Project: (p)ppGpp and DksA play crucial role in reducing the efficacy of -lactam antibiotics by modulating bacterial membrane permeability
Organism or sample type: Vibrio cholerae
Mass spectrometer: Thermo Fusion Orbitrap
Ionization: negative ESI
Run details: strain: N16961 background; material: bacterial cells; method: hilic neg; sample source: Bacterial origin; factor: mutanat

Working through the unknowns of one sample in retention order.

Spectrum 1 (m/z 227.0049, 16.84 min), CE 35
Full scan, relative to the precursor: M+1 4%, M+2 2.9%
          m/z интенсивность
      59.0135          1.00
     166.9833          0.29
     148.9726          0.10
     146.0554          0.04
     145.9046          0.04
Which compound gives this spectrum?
Neutral losses: C2H4O2 to 166.9833. Candidate ion formulas, none certain: C6H11O5S2- (score 0.58, explains 82%). If right, neutral C6H12O5S2, [M-H]-. Assuming C6H11O5S2-: fragments: 166.9833 C4H7O3S2-, 148.9726 C4H5O2S2-, 59.0135 C2H3O2-. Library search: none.

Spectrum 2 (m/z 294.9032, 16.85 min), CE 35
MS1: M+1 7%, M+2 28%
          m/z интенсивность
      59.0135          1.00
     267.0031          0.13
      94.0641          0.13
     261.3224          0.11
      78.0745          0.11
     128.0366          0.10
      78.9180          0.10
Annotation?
Reads as salt cluster ion (C4H6O8ClK2-). A better scan would help confirm this.

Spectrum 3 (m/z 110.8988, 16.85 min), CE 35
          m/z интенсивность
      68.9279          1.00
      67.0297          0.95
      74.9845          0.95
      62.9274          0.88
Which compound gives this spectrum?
Reads as inorganic or metal-containing ion. The spectrum may be mixed.
